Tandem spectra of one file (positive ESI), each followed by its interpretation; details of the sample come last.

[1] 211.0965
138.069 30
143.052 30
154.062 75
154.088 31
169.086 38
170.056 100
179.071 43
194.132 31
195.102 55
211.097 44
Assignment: Tentative composition C11H15O4+. It comes off at 182 s.

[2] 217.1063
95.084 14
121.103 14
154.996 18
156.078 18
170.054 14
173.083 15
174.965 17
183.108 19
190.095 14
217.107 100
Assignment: Tentative composition C10H17O5+. A better scan would help confirm this. Some main peaks are unassigned, so the spectrum may be mixed. It comes off at 182 s.

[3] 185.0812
110.036 6
125.059 20 C7H9O2+ loss of C2H4O2
144.005 4
153.056 54 C8H9O3+ loss of CH4O
154.061 17
155.032 11
155.065 9
170.057 95 C8H10O4+•
171.059 9
185.080 100 precursor
Assignment: Ion C9H13O4+, likely [M+H]+ of C9H12O4; structure open. A better scan would help confirm this. Confidence 0.79. It comes off at 183 s.
Possible structures for C9H12O4 [M+H]+ (probability): ubiquinol-0, COc1c(O)cc(C)c(O)c1OC, p=9%; 2,3,5-trimethoxyphenol, COc1cc(O)c(OC)c(OC)c1, p=7%; 2,4,5-trimethoxyphenol, COc1cc(OC)c(OC)cc1O, p=5%; something else, p=79%

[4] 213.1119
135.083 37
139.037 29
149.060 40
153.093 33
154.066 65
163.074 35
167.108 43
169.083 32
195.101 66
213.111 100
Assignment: Tentative composition C11H17O4+. Some main peaks are unassigned, so the spectrum may be mixed. It comes off at 184 s.

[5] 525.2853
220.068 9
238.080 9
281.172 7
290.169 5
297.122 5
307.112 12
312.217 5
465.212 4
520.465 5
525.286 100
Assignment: Tentative composition C22H46NaO12+. Another ion of the same compound would help confirm this. It comes off at 185 s.

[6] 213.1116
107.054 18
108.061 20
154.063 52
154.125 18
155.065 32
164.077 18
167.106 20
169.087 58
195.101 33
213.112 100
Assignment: Tentative composition C11H17O4+. It comes off at 186 s.

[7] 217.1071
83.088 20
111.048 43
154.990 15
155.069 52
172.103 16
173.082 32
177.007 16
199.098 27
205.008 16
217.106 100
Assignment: Tentative composition C10H17O5+. It comes off at 187 s.

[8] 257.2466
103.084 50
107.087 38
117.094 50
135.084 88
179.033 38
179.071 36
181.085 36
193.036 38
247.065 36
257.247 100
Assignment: Tentative composition C16H33O2+. A better scan would help confirm this. Some main peaks are unassigned, so the spectrum may be mixed. It comes off at 187 s.

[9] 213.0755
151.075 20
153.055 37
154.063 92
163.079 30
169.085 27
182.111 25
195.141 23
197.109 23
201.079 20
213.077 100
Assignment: Ion formula C10H13O5+; adduct and structure open. Some main peaks are unassigned, so the spectrum may be mixed. It comes off at 188 s.

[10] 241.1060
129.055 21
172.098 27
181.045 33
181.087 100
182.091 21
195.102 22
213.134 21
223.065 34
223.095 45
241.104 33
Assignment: Tentative composition C12H17O5+. A better scan would help confirm this. Some main peaks are unassigned, so the spectrum may be mixed. It comes off at 190 s.

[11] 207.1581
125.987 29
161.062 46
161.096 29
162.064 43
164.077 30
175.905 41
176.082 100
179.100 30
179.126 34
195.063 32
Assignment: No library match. No confident formula. Precursor loses C2H4 to 179.126. It comes off at 191 s.

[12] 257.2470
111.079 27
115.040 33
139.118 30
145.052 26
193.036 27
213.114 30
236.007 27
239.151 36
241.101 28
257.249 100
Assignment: Tentative composition C16H33O2+. A better scan would help confirm this. Some main peaks are unassigned, so the spectrum may be mixed. It comes off at 191 s.

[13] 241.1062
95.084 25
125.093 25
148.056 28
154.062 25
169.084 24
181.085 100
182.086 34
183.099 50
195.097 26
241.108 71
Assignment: Ion formula C12H17O5+; adduct and structure open. A better scan would help confirm this. Some main peaks are unassigned, so the spectrum may be mixed. It comes off at 191 s.

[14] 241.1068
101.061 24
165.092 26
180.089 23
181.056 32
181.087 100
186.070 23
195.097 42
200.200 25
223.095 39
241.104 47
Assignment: Ion formula C12H17O5+; adduct and structure open. Some main peaks are unassigned, so the spectrum may be mixed. It comes off at 193 s.

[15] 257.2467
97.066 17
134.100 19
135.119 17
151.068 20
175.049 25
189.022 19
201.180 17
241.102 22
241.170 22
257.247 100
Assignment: Tentative composition C16H33O2+. A better scan would help confirm this. Some main peaks are unassigned, so the spectrum may be mixed. It comes off at 193 s.

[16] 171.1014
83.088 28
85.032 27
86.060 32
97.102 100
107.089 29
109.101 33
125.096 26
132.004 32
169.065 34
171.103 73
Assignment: Tentative composition C9H15O3+. It comes off at 193 s.

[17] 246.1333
87.044 31 C4H7O2+
95.084 10
101.059 15 C5H9O2+
130.087 17 C6H12NO2+
168.084 9
169.088 10
172.096 57 C8H14NO3+ loss of C3H6O2
185.117 10 C10H17O3+ loss of CH3NO2
186.113 100 C9H16NO3+ loss of C2H4O2
209.159 11
Assignment: Tentative composition C11H20NO5+. Confidence 0.77. It comes off at 193 s.

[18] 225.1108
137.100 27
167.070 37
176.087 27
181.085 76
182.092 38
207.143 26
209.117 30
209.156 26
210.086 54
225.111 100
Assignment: Tentative composition C12H17O4+. The call may need more than this one scan. Some main peaks are unassigned, so the spectrum may be mixed. It comes off at 193 s.

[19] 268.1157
87.044 10 C4H7O2+
97.105 8
101.060 16 C5H9O2+
172.096 49 C8H14NO3+ loss of C3H5NaO2
183.035 6
186.113 34 C9H16NO3+ loss of C2H3NaO2
187.118 6
221.045 8
263.078 9
268.114 100 precursor
Assignment: Tentative composition C11H19NNaO5+. Confidence 0.58. It comes off at 194 s.
Possible structures for C11H19NO5 [M+Na]+ (probability): CC(=O)OCCCN(CCOC(C)=O)C(C)=O (in silico), p=11%; something else, p=89%

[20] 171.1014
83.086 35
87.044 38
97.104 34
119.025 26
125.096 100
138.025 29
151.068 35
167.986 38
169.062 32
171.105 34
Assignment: Ion C9H15O3+, likely [M+H]+ of C9H14O3; structure open. Some main peaks are unassigned, so the spectrum may be mixed. It comes off at 194 s.

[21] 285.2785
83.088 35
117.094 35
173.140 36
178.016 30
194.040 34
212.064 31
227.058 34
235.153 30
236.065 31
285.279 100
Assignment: Tentative composition C18H37O2+. Some main peaks are unassigned, so the spectrum may be mixed. It comes off at 195 s.

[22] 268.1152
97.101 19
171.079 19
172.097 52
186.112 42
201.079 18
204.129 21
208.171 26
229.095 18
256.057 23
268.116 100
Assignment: Tentative composition C11H19NNaO5+. Another ion of the same compound would help confirm this. It comes off at 195 s.

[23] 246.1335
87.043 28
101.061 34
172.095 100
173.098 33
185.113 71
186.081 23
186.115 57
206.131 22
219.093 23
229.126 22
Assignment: Tentative composition C11H20NO5+. Some main peaks are unassigned, so the spectrum may be mixed. It comes off at 196 s.

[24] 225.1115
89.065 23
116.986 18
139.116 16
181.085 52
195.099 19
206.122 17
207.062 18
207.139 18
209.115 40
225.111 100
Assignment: Tentative composition C12H17O4+. A better scan would help confirm this. Some main peaks are unassigned, so the spectrum may be mixed. It comes off at 196 s.

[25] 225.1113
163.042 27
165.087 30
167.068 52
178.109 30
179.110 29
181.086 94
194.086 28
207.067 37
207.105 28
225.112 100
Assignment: Tentative composition C12H17O4+. A better scan would help confirm this. Some main peaks are unassigned, so the spectrum may be mixed. It comes off at 197 s.

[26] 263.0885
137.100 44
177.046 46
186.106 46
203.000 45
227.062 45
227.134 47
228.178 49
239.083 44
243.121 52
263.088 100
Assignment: Tentative composition C12H16NaO5+. Another ion of the same compound would help confirm this. Some main peaks are unassigned, so the spectrum may be mixed. It comes off at 197 s.

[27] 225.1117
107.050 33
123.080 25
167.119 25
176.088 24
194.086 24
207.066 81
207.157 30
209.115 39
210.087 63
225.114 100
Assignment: Tentative composition C12H17O4+. Some main peaks are unassigned, so the spectrum may be mixed. It comes off at 198 s.

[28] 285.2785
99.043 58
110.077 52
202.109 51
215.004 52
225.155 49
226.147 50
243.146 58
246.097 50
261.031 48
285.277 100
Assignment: Tentative composition C18H37O2+. Some main peaks are unassigned, so the spectrum may be mixed. It comes off at 200 s.

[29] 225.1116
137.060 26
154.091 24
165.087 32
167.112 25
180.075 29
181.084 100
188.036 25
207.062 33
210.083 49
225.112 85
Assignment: Tentative composition C12H17O4+. A better scan would help confirm this. Some main peaks are unassigned, so the spectrum may be mixed. It comes off at 200 s.

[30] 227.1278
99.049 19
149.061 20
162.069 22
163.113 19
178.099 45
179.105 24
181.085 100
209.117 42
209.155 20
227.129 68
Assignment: Ion formula C12H19O4+; adduct and structure open. It comes off at 202 s.

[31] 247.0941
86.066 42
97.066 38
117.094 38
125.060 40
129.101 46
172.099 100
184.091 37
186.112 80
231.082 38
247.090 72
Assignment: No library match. No confident formula. It comes off at 204 s.

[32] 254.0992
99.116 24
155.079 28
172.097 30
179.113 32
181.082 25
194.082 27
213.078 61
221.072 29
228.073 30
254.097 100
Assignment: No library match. No confident formula. Low-mass fragments fit 172.097 C8H14NO3+. It comes off at 205 s.

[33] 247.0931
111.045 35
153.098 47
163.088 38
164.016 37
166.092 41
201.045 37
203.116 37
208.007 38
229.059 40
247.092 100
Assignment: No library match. No confident formula. Low-mass fragments fit 111.045 C6H7O2+. It comes off at 205 s.

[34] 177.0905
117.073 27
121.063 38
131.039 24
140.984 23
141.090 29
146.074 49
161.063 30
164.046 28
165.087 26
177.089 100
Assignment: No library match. No confident formula. It comes off at 206 s.

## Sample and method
Sample origin: Homo sapiens
MS platform: maXis
Preparation in this study: Swab samples extracted and analysed by LC-MS/MS on a maXis QTOF instrument; samples run in 96-well plates.
This injection: material: skin of right hand
Dataset: Amazon skin and environmental samples
MassIVE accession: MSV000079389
